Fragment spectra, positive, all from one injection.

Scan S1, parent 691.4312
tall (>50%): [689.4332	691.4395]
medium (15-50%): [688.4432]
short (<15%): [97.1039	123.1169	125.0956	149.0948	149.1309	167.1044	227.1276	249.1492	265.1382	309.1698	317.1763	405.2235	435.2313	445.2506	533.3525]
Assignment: Small ions: 123.1169 C9H15+. Observed at 507 s.

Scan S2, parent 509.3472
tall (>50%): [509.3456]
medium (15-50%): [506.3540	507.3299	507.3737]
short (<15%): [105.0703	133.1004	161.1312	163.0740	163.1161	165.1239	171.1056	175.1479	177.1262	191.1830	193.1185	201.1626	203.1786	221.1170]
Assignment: Tentative composition C27H50NaO7+. This scan alone may not settle the call. Observed at 540 s.

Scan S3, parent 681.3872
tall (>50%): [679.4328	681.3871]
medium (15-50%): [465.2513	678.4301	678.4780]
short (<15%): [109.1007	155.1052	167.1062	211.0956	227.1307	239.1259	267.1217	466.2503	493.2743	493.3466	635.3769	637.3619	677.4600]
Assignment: Small ions: 109.1007 C8H13+. Observed at 490 s.

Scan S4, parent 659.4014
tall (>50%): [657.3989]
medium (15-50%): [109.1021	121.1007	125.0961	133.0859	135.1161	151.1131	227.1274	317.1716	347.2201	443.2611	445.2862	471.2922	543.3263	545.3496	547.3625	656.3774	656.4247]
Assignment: Small ions: 135.1161 C10H15+, 133.0859 C6H13O3+, 125.0961 C8H13O+, 121.1007 C9H13+. Possible markers: 133.0859 (polyethylene glycol unit). Observed at 491 s.

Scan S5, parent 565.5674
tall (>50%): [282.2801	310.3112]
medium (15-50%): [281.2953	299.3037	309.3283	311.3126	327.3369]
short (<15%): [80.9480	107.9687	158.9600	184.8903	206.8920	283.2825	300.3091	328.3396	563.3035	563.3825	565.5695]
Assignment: Tentative composition C36H73N2O2+. This spectrum alone may not be enough to confirm it. Observed at 787 s.

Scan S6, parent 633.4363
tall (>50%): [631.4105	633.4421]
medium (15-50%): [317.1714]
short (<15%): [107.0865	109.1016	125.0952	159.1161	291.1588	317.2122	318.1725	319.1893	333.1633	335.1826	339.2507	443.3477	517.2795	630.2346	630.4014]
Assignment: Small ions: 159.1161 C12H15+, 109.1016 C8H13+. Observed at 494 s.

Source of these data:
Sample origin: Homo sapiens
MS platform: maXis
Study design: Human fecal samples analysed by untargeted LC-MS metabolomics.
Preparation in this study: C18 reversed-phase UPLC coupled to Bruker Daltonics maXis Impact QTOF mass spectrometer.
Material: feces
Method: C18 reversed-phase UPLC, Bruker maXis Impact QTOF
Title: ONR - Human- QTOF
Repository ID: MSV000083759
